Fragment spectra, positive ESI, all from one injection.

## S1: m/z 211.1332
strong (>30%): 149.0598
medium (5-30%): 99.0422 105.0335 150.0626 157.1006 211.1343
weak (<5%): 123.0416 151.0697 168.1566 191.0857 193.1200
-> Composition C12H19O3+; not identified further. This scan alone may not settle the call. (p = 0.95). tR 273 s.
Candidates for C12H18O3 [M+H]+, with the chance of each: 0.07 4-(6-hydroxyhexyl)benzene-1,2-diol, OCCCCCCc1ccc(O)c(O)c1 | 0.03 CC(O)CCCCc1ccc(O)c(O)c1 (in silico) | 0.90 none of these
Annotated peaks: 105.0335 = C7H5O+ | 149.0598 = C9H9O2+ | 157.1006 = C12H13+ | 211.1343 = precursor

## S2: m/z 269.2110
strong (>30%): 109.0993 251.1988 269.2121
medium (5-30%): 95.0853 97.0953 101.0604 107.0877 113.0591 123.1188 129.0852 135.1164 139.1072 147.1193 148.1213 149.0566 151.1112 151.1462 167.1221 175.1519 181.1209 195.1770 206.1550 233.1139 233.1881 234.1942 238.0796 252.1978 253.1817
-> Composition C16H29O3+; not identified further. Much of the strong signal is not assigned to this ion. tR 281 s.

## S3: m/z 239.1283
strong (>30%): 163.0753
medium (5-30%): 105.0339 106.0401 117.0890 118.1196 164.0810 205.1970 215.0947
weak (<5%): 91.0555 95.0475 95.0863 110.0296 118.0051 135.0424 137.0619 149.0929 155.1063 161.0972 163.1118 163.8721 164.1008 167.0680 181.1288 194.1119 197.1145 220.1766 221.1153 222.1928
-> Likely formula C13H18O4 ([M+H]+, ion C13H19O4+). This scan alone may not settle the call. (p = 0.88). tR 284 s.
Candidates for C13H18O4 [M+H]+, with the chance of each: 0.31 1-(2-hydroxypropoxy)propan-2-yl benzoate, CC(O)COCC(C)OC(=O)c1ccccc1 | 0.08 1-(1-hydroxypropan-2-yloxy)propan-2-yl benzoate, CC(CO)OCC(C)OC(=O)c1ccccc1 | 0.61 none of these
Annotated peaks: 95.0863 = C7H11+ | 105.0339 = C7H5O+ | 155.1063 = C9H15O2+ | 163.0753 = C10H11O2+ | 163.1118 = C11H15O+

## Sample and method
Organism: Homo sapiens
Acquired on: maXis
Preparation in this study: Swabs of body sites and surfboard extracted; C18 reversed-phase LC-MS in positive mode on a maXis QTOF.
Study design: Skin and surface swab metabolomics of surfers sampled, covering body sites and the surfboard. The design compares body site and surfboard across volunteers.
Material: surfboard surface swab
Method: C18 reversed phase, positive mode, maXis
Data set: Surferbiome Ireland
